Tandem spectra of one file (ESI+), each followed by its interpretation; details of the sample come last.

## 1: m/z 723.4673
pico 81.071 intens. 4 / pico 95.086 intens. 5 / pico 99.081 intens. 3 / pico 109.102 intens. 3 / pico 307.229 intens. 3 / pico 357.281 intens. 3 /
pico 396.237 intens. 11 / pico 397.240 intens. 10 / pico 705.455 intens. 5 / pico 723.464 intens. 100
Losses from the precursor: H2O to 705.455. Small ions: 109.102 C8H13+, 99.081 C6H11O+, 95.086 C7H11+, 81.071 C6H9+. Formula candidates: C38H68NaO11+ (score 0.16, explains 95%); C35H67N2O13+ (score 0.10, explains 100%). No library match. Retention time: 583 s.

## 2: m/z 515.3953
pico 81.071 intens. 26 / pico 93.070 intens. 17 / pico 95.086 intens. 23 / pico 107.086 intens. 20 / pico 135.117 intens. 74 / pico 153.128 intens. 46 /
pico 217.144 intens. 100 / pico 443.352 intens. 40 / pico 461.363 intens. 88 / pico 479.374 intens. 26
Losses from the precursor: 2 H2O to 479.374, 3 H2O to 461.363. Formula candidates: C29H55O7+ (score 0.81, explains 100%). If right, neutral C29H54O7, [M+H]+. Under C29H55O7+: main product ions: 479.374 C29H51O5+, 461.363 C29H49O4+, 443.352 C29H47O3+, 217.144 C11H21O4+, 153.128 C10H17O+, 135.117 C10H15+, 107.086 C8H11+, 95.086 C7H11+, 93.070 C7H9+, 81.071 C6H9+. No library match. Retention time: 585 s.

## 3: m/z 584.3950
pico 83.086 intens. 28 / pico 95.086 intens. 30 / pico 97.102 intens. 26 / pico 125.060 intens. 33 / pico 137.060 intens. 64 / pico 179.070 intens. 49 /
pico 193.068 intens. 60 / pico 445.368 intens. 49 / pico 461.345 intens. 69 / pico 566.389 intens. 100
Small ions: 97.102 C7H13+, 95.086 C7H11+, 83.086 C6H11+. No formula scored well. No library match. Retention time: 587 s.

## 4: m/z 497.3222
pico 75.045 intens. 6 [C3H7O2+] / pico 81.071 intens. 9 [C6H9+] / pico 83.086 intens. 10 [C6H11+] / pico 95.086 intens. 11 [C7H11+] / pico 97.102 intens. 12 [C7H13+] / pico 98.985 intens. 100 [H4O4P+] /
pico 109.102 intens. 7 [C8H13+] / pico 111.117 intens. 5 [C8H15+] / pico 155.011 intens. 14 [C3H8O5P+] / pico 173.021 intens. 44 [C3H10O6P+]
A weak lead: LPG O-18:1, C24H49O8P, [M+H]+. Estimated probability 0.62. Retention time: 587 s.

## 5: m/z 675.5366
pico 81.071 intens. 34 [C6H9+] / pico 95.086 intens. 33 [C7H11+] / pico 98.985 intens. 23 / pico 109.102 intens. 27 [C8H13+] / pico 123.117 intens. 18 [C9H15+] / pico 207.005 intens. 18 /
pico 261.222 intens. 28 [C18H29O+] / pico 279.232 intens. 100 [C18H31O2+] / pico 297.243 intens. 36 [C18H33O3+] / pico 489.370 intens. 44
Ion formula probably C33H75N2O11+. This ion alone may not settle the call. Estimated probability 0.73. Retention time: 589 s.

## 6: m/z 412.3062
pico 81.071 intens. 8 [C6H9+] / pico 83.086 intens. 5 [C6H11+] / pico 84.045 intens. 46 [C4H6NO+] / pico 86.097 intens. 17 [C5H12N+] / pico 95.086 intens. 9 [C7H11+] / pico 102.056 intens. 29 [C4H8NO2+] /
pico 130.050 intens. 93 [C5H8NO3+] / pico 132.102 intens. 8 [C6H14NO2+] / pico 148.061 intens. 100 [C5H10NO4+] / pico 366.338 intens. 5
A weak lead: FA 18:1 amide of glutamic acid, C23H41NO5, [M+H]+. Estimated probability 0.51. Retention time: 594 s.

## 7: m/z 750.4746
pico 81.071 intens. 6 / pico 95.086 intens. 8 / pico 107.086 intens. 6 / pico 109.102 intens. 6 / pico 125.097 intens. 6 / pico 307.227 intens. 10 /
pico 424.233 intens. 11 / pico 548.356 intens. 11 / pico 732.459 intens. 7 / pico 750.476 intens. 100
Small ions: 109.102 C8H13+, 107.086 C8H11+, 95.086 C7H11+, 81.071 C6H9+. No formula scored well. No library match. Retention time: 596 s.

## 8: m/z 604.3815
pico 81.071 intens. 2 [C6H9+] / pico 95.086 intens. 3 [C7H11+] / pico 137.060 intens. 3 [C8H9O2+] / pico 198.053 intens. 13 [C10H9NNaO2+] / pico 209.115 intens. 3 [C10H18NaO3+] / pico 216.064 intens. 26 [C10H11NNaO3+] /
pico 248.126 intens. 17 [C12H19NNaO3+] / pico 347.220 intens. 6 [C19H32NaO4+] / pico 572.357 intens. 31 [C31H51NNaO7+ loss of CH4O] / pico 604.382 intens. 100 [precursor]
Ion formula probably C32H55NNaO8+. Estimated probability 0.58. Retention time: 599 s.
Chance of each structure for C32H55NO8 [M+Na]+: 0.22 CCCC1OC(=O)C(C)CCCCC(=O)CCCC(CC)C=CC=C(COC)CCC(O)C(O)CC(O)CN=C1O; 0.78 something else

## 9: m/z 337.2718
pico 81.071 intens. 54 [C6H9+] / pico 83.086 intens. 22 [C6H11+] / pico 93.071 intens. 20 [C7H9+] / pico 95.086 intens. 53 [C7H11+] / pico 97.102 intens. 18 [C7H13+] / pico 107.086 intens. 18 [C8H11+] /
pico 109.102 intens. 33 [C8H13+] / pico 121.102 intens. 16 [C9H13+] / pico 123.117 intens. 15 [C9H15+] / pico 337.274 intens. 100 [precursor]
A weak lead: MG 18:2, C21H38O4, [M+H-H2O]+. Estimated probability 0.58. Retention time: 605 s.

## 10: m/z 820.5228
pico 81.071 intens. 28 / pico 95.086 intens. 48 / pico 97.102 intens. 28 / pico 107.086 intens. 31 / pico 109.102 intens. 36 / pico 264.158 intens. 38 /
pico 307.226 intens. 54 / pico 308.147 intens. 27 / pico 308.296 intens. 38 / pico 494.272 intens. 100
Small ions: 109.102 C8H13+, 107.086 C8H11+, 97.102 C7H13+, 95.086 C7H11+, 81.071 C6H9+. No formula scored well. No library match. Retention time: 607 s.

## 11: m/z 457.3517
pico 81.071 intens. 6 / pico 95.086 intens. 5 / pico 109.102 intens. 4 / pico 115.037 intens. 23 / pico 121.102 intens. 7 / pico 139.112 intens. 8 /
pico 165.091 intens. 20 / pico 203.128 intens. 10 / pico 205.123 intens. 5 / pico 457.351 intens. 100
Small ions: 121.102 C9H13+, 109.102 C8H13+, 95.086 C7H11+, 81.071 C6H9+. No formula scored well. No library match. Retention time: 609 s.

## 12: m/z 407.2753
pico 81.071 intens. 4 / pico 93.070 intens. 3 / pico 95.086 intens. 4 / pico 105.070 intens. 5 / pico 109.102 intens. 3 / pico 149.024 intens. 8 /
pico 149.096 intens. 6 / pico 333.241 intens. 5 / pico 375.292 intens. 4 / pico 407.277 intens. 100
Small ions: 109.102 C8H13+, 105.070 C8H9+, 95.086 C7H11+, 93.070 C7H9+, 81.071 C6H9+. No formula scored well. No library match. Retention time: 611 s.

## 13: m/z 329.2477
pico 81.071 intens. 31 [C6H9+] / pico 93.070 intens. 21 [C7H9+] / pico 95.086 intens. 29 [C7H11+] / pico 107.086 intens. 17 [C8H11+] / pico 109.102 intens. 18 [C8H13+] / pico 121.102 intens. 26 [C9H13+] /
pico 131.086 intens. 21 [C10H11+] / pico 133.101 intens. 18 [C10H13+] / pico 280.236 intens. 54 / pico 329.248 intens. 100 [precursor]
The ion is C22H33O2+. Class: Fatty Acyls. Estimated probability 1.00. Retention time: 612 s.

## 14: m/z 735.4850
pico 81.071 intens. 1 [C6H9+] / pico 95.086 intens. 1 [C7H11+] / pico 307.228 intens. 1 [C19H31O3+] / pico 365.230 intens. 3 / pico 366.234 intens. 2 / pico 392.241 intens. 12 /
pico 393.245 intens. 13 [C26H33O3+] / pico 675.483 intens. 1 / pico 677.483 intens. 5 / pico 735.487 intens. 100 [precursor]
C36H72NaO13+; most likely C36H72O13 as [M+Na]+. No structure assigned. This ion alone may not settle the call. Estimated probability 0.74. Retention time: 613 s.

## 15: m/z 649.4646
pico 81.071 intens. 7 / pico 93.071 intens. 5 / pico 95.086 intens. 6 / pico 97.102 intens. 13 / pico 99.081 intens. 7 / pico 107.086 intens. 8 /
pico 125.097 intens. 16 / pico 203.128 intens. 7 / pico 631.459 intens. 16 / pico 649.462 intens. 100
Small ions: 125.097 C8H13O+, 107.086 C8H11+, 99.081 C6H11O+, 97.102 C7H13+, 95.086 C7H11+, 93.071 C7H9+, 81.071 C6H9+. Formula candidates: C36H66NaO8+ (score 0.22, explains 100%); C38H65O8+ (score 0.12, explains 96%). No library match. Retention time: 623 s.

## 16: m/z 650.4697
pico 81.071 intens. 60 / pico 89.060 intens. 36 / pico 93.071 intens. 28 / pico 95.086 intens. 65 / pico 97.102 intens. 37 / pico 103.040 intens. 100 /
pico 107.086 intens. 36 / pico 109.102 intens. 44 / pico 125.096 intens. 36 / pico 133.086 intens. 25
Small ions: 109.102 C8H13+, 107.086 C8H11+, 103.040 C4H7O3+, 97.102 C7H13+, 95.086 C7H11+, 93.071 C7H9+, 89.060 C4H9O2+, 81.071 C6H9+. Formula candidates: C34H68NO8S+ (score 0.20, explains 100%). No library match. Retention time: 626 s.

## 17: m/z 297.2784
pico 81.071 intens. 70 [C6H9+] / pico 83.086 intens. 68 [C6H11+] / pico 95.086 intens. 77 [C7H11+] / pico 97.102 intens. 65 [C7H13+] / pico 109.102 intens. 51 [C8H13+] / pico 121.102 intens. 75 [C9H13+] /
pico 135.117 intens. 82 [C10H15+] / pico 149.133 intens. 56 [C11H17+] / pico 247.242 intens. 100 [C18H31+ loss of CH6O2] / pico 265.253 intens. 62 [C18H33O+ loss of CH4O]
C19H37O2+; most likely C19H36O2 as [M+H]+. No structure assigned. Class: Fatty Acyls. Estimated probability 0.84. Retention time: 628 s.

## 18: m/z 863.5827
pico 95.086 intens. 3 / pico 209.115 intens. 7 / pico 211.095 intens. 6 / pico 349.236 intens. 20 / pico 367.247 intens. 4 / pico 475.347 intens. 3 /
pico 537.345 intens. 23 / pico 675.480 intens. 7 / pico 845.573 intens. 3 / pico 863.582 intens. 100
Losses from the precursor: H2O to 845.573. Small ions: 95.086 C7H11+. No formula scored well. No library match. Retention time: 629 s.

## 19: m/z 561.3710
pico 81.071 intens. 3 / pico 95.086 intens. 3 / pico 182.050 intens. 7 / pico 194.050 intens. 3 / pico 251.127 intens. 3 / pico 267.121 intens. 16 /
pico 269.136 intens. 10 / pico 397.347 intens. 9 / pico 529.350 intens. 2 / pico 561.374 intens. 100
Small ions: 95.086 C7H11+, 81.071 C6H9+. No formula scored well. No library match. Retention time: 632 s.

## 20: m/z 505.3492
pico 211.094 intens. 19 [C9H16NaO4+] / pico 225.110 intens. 11 [C10H18NaO4+] / pico 317.246 intens. 1 [C19H34NaO2+] / pico 487.385 intens. 1 / pico 505.350 intens. 100 [precursor]
Ion formula probably C28H50NaO6+. This ion alone may not settle the call. Estimated probability 0.62. Retention time: 632 s.

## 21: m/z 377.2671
pico 81.071 intens. 1 [C6H9+] / pico 83.011 intens. 2 [C2H4NaO2+] / pico 95.086 intens. 1 [C7H11+] / pico 109.102 intens. 1 [C8H13+] / pico 307.311 intens. 2 / pico 317.246 intens. 20 [C19H34NaO2+ loss of C2H4O2] /
pico 321.327 intens. 1 / pico 336.260 intens. 1 / pico 345.280 intens. 1 / pico 377.267 intens. 100 [precursor]
Ion formula probably C21H38NaO4+. Estimated probability 0.54. Retention time: 633 s.
Chance of each structure for C21H38O4 [M+Na]+: 0.29 Methyl acetyl ricinoleate, CCCCCCC(CC=CCCCCCCCC(=O)OC)OC(C)=O; 0.71 something else

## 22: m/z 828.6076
pico 81.071 intens. 12 [C6H9+] / pico 83.086 intens. 17 [C6H11+] / pico 87.045 intens. 16 [C4H7O2+] / pico 89.060 intens. 37 [C4H9O2+] / pico 95.086 intens. 13 [C7H11+] / pico 97.102 intens. 22 [C7H13+] /
pico 103.040 intens. 100 [C4H7O3+] / pico 111.117 intens. 11 [C8H15+] / pico 133.086 intens. 21 [C6H13O3+] / pico 147.065 intens. 11 [C6H11O4+]
Ion formula probably C42H86NO14+. This ion alone may not settle the call. Estimated probability 0.56. Retention time: 636 s.

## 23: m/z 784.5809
pico 81.071 intens. 11 [C6H9+] / pico 83.086 intens. 17 [C6H11+] / pico 87.045 intens. 14 [C4H7O2+] / pico 89.060 intens. 35 [C4H9O2+] / pico 95.086 intens. 11 [C7H11+] / pico 97.102 intens. 21 [C7H13+] /
pico 103.040 intens. 100 [C4H7O3+] / pico 111.117 intens. 11 [C8H15+] / pico 133.086 intens. 21 [C6H13O3+] / pico 147.065 intens. 10 [C6H11O4+]
Likely CCCCCCCCC=CCCCCCCCCOCCOCCOCCOCCOCCOCCOCCOCCOCCOCCOCC(=O)O or a close isomer (C40H78O13, [M+NH4]+). Class: Carboxylic acids and derivatives. Estimated probability 0.73. Retention time: 637 s.
Chance of each structure for C40H78O13 [M+NH4]+: 0.73 CCCCCCCCC=CCCCCCCCCOCCOCCOCCOCCOCCOCCOCCOCCOCCOCCOCC(=O)O; 0.27 something else

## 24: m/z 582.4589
pico 85.102 intens. 21 [C6H13+] / pico 87.045 intens. 18 [C4H7O2+] / pico 89.060 intens. 48 [C4H9O2+] / pico 97.102 intens. 10 [C7H13+] / pico 103.040 intens. 100 [C4H7O3+] / pico 103.076 intens. 24 [C5H11O2+] /
pico 131.071 intens. 9 [C6H11O3+] / pico 133.086 intens. 20 [C6H13O3+] / pico 147.065 intens. 12 [C6H11O4+] / pico 147.102 intens. 8 [C7H15O3+]
Tentatively CCCCCCCCCCCCCCCCOCCOCCOCCOCCOCCOCCOCC(=O)O or a related isomer (C30H60O9, [M+NH4]+). Class: Carboxylic acids and derivatives. Estimated probability 0.63. Retention time: 637 s.
Chance of each structure for C30H60O9 [M+NH4]+: 0.63 CCCCCCCCCCCCCCCCOCCOCCOCCOCCOCCOCCOCC(=O)O; 0.37 something else

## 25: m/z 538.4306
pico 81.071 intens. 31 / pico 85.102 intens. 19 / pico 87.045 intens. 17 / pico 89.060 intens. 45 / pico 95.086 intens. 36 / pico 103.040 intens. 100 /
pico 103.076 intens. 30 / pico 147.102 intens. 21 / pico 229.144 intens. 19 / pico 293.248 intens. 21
Formula candidates: C28H60NO8+ (score 0.71, explains 100%). If right, neutral C28H56O8, [M+NH4]+. Under C28H60NO8+: peaks explained: 293.248 C19H33O2+, 229.144 C12H21O4+, 147.102 C7H15O3+, 103.076 C5H11O2+, 103.040 C4H7O3+, 95.086 C7H11+, 87.045 C4H7O2+, 85.102 C6H13+, 81.071 C6H9+. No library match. Retention time: 638 s.

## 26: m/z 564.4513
pico 81.071 intens. 12 [C6H9+] / pico 83.086 intens. 20 [C6H11+] / pico 87.045 intens. 16 [C4H7O2+] / pico 89.060 intens. 42 / pico 95.086 intens. 15 [C7H11+] / pico 97.102 intens. 25 [C7H13+] /
pico 103.040 intens. 100 [C4H7O3+] / pico 103.076 intens. 16 [C5H11O2+] / pico 111.117 intens. 15 [C8H15+] / pico 133.086 intens. 22
Ion formula probably C30H62NO8+. This ion alone may not settle the call. Estimated probability 0.59. Retention time: 639 s.

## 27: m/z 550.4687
pico 81.071 intens. 13 [C6H9+] / pico 83.086 intens. 22 [C6H11+] / pico 89.060 intens. 100 / pico 95.086 intens. 17 [C7H11+] / pico 97.102 intens. 27 [C7H13+] / pico 111.117 intens. 13 [C8H15+] /
pico 133.086 intens. 60 / pico 177.113 intens. 16 / pico 283.176 intens. 14 [C12H27O7+] / pico 533.441 intens. 15 [C30H61O7+ loss of NH3]
Tentatively CCCCCCCCC=CCCCCCCCCOCCOCCOCCOCCOCCOCCO or a related isomer (C30H60O7, [M+NH4]+). Class: Organooxygen compounds. Estimated probability 0.59. Retention time: 644 s.
Chance of each structure for C30H60O7 [M+NH4]+: 0.59 CCCCCCCCC=CCCCCCCCCOCCOCCOCCOCCOCCOCCO; 0.41 something else

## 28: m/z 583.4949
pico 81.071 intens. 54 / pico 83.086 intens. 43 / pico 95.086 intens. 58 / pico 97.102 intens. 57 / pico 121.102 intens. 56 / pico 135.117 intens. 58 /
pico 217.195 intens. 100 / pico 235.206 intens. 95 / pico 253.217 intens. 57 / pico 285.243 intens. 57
Small ions: 135.117 C10H15+, 121.102 C9H13+, 97.102 C7H13+, 95.086 C7H11+, 83.086 C6H11+, 81.071 C6H9+. No formula scored well. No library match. Retention time: 647 s.

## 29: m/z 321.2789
pico 81.071 intens. 90 [C6H9+] / pico 95.086 intens. 100 [C7H11+] / pico 109.102 intens. 54 [C8H13+] / pico 121.102 intens. 14 [C9H13+] / pico 123.117 intens. 31 [C9H15+] / pico 135.117 intens. 14 [C10H15+] /
pico 137.133 intens. 16 [C10H17+] / pico 271.242 intens. 16 [C20H31+ loss of CH6O2] / pico 289.253 intens. 15 [C20H33O+ loss of CH4O] / pico 321.279 intens. 27 [precursor]
C21H37O2+; most likely C21H36O2 as [M+H]+. No structure assigned. Class: Fatty Acyls. Estimated probability 0.94. Retention time: 648 s.

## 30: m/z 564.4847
pico 81.071 intens. 47 [C6H9+] / pico 83.086 intens. 72 [C6H11+] / pico 89.060 intens. 100 / pico 95.086 intens. 54 [C7H11+] / pico 97.102 intens. 79 [C7H13+] / pico 109.102 intens. 35 [C8H13+] /
pico 111.117 intens. 40 [C8H15+] / pico 117.091 intens. 20 [C6H13O2+] / pico 123.117 intens. 18 [C9H15+] / pico 133.086 intens. 50
Ion formula probably C31H66NO7+. This ion alone may not settle the call. Estimated probability 0.61. Retention time: 650 s.

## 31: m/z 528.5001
pico 81.071 intens. 11 [C6H9+] / pico 83.086 intens. 8 [C6H11+] / pico 95.086 intens. 13 [C7H11+] / pico 240.232 intens. 8 [C15H30NO+] / pico 252.269 intens. 22 [C17H34N+] / pico 256.264 intens. 8 [C16H34NO+] /
pico 270.280 intens. 32 [C17H36NO+] / pico 492.478 intens. 23 [C32H62NO2+ loss of 2 H2O] / pico 510.489 intens. 100 [C32H64NO3+ loss of H2O] / pico 528.500 intens. 8 [precursor]
C32H66NO4+; most likely C32H65NO4 as [M+H]+. No structure assigned. This scan alone may not settle the call. Estimated probability 0.79. Retention time: 686 s.

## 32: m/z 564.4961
pico 81.071 intens. 2 [C6H9+] / pico 83.086 intens. 4 [C6H11+] / pico 89.060 intens. 3 / pico 95.086 intens. 3 [C7H11+] / pico 97.102 intens. 3 [C7H13+] / pico 109.102 intens. 2 [C8H13+] /
pico 111.117 intens. 2 [C8H15+] / pico 530.381 intens. 4 / pico 530.881 intens. 2 / pico 564.500 intens. 100 [precursor]
The ion is C33H67NNaO4+. This ion alone may not settle the call. Estimated probability 0.98. Retention time: 701 s.

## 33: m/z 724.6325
pico 83.086 intens. 16 [C6H11+] / pico 85.102 intens. 100 [C6H13+] / pico 97.102 intens. 22 [C7H13+] / pico 99.117 intens. 15 [C7H15+] / pico 111.117 intens. 12 [C8H15+] / pico 113.133 intens. 8 [C8H17+] /
pico 117.091 intens. 40 [C6H13O2+] / pico 225.258 intens. 11 [C16H33+] / pico 283.300 intens. 20 [C19H39O+] / pico 341.342 intens. 23 [C22H45O2+]
C40H86NO9+; most likely C40H82O9 as [M+NH4]+. No structure assigned. Estimated probability 0.81. Retention time: 766 s.
Chance of each structure for C40H82O9 [M+NH4]+: 0.22 CCCCCCCCCCCCCCCCOCC(C)OCC(C)OCC(C)OCC(C)OCC(C)OCC(C)OCC(C)OCC(C)O (in silico); 0.78 something else

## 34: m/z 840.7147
pico 83.086 intens. 12 [C6H11+] / pico 85.102 intens. 100 [C6H13+] / pico 97.102 intens. 19 [C7H13+] / pico 99.117 intens. 14 [C7H15+] / pico 111.117 intens. 11 [C8H15+] / pico 117.091 intens. 39 [C6H13O2+] /
pico 175.133 intens. 7 [C9H19O3+] / pico 225.258 intens. 8 [C16H33+] / pico 283.300 intens. 17 [C19H39O+] / pico 341.342 intens. 19 [C22H45O2+]
C46H98NO11+; most likely C46H94O11 as [M+NH4]+. No structure assigned. Estimated probability 0.89. Retention time: 813 s.
Chance of each structure for C46H94O11 [M+NH4]+: 0.20 CCCCCCCCCCCCCCCCOCC(C)OCC(C)OCC(C)OCC(C)OCC(C)OCC(C)OCC(C)OCC(C)OCC(C)OCC(C)O (in silico); 0.80 something else

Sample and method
Species: Mus musculus
Instrument: Q Exactive
Study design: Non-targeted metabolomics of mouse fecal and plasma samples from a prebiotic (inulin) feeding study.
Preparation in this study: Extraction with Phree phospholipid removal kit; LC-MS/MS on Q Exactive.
Material: feces
Extract: Phree phospholipid removal kit
Treatment: inulin prebiotic
Data set: Plasma and Fecal Samples
Keywords: metabolomics, plasma
